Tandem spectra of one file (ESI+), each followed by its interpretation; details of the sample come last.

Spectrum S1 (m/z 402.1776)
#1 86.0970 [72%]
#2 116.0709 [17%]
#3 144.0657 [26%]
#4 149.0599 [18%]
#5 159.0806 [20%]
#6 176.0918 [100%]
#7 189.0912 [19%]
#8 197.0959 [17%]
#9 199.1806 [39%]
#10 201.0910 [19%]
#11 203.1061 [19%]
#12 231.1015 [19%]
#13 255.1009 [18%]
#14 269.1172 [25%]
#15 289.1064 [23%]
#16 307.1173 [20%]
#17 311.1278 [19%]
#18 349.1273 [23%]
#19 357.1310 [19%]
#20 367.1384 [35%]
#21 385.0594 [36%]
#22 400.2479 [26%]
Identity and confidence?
Low-mass fragments fit 144.0657 C6H10NO3+, 116.0709 C5H10NO2+, 86.0970 C5H12N+. Commonly read as 86.0970 (leucine or isoleucine immonium), though other structures fit. It comes off at 5.3 min.

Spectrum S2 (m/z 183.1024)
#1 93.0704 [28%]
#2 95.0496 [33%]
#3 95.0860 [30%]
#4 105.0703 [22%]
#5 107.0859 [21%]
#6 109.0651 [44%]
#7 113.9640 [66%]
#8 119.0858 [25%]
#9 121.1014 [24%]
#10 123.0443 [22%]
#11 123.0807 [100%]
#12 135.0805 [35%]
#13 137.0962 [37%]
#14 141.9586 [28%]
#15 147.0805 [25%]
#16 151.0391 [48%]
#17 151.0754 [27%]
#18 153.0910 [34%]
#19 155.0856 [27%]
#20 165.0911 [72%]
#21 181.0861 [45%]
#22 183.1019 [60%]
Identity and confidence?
Likely formula C10H14O3 ([M+H]+, ion C10H15O3+). This scan alone may not settle the call. It comes off at 5.3 min.
Peak formulas, by exact mass: 183.1019 = C10H15O3+ precursor; 165.0911 = C10H13O2+ loss of H2O; 153.0910 = C9H13O2+ loss of CH2O; 151.0754 = C9H11O2+ loss of CH4O; 147.0805 = C10H11O+ loss of 2 H2O; 137.0962 = C9H13O+ loss of CH2O2; 135.0805 = C9H11O+ loss of CH4O2; 123.0807 = C8H11O+ loss of C2H4O2; 123.0443 = C7H7O2+ loss of C3H8O; 121.1014 = C9H13+ loss of CH2O3; 119.0858 = C9H11+ loss of CH2O2 + H2O; 109.0651 = C7H9O+ loss of C3H6O2; 107.0859 = C8H11+ loss of C2H4O3; 105.0703 = C8H9+ loss of C2H6O3; 95.0860 = C7H11+ loss of C3H4O3; 95.0496 = C6H7O+ loss of C4H8O2; 93.0704 = C7H9+ loss of C3H6O3

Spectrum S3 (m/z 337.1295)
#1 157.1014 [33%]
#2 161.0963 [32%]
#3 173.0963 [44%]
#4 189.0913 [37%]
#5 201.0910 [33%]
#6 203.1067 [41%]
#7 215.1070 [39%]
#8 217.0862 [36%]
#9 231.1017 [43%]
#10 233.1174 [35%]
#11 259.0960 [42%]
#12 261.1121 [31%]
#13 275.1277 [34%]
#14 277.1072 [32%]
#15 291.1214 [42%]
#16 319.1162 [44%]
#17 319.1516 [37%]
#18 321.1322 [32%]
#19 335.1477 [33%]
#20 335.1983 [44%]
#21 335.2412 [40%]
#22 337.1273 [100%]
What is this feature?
Likely formula C17H20O7 ([M+H]+, ion C17H21O7+). It comes off at 5.3 min.
Peak formulas, by exact mass: 337.1273 = C17H21O7+ precursor; 277.1072 = C15H17O5+ loss of C2H4O2; 275.1277 = C16H19O4+ loss of CH2O3; 261.1121 = C15H17O4+ loss of C2H4O3; 259.0960 = C15H15O4+ loss of C2H6O3; 233.1174 = C14H17O3+; 231.1017 = C14H15O3+; 217.0862 = C13H13O3+; 215.1070 = C14H15O2+; 203.1067 = C13H15O2+; 201.0910 = C13H13O2+; 189.0913 = C12H13O2+; 173.0963 = C12H13O+; 161.0963 = C11H13O+; 157.1014 = C12H13+

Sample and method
Listed for the study as a whole: Synechococcus, environmental samples
Mass spectrometer: Q Exactive HF-X
Preparation in this study: Solid-phase extracted (PPL) marine DOM samples; LC-MS/MS on Q Exactive HF-X, positive ionisation, MS2 acquisition.
Sample metadata: method: positive mode, MS2, Q Exactive HF-X
Study: DOM Interlab-LCMS 2021 - lab 18
MassIVE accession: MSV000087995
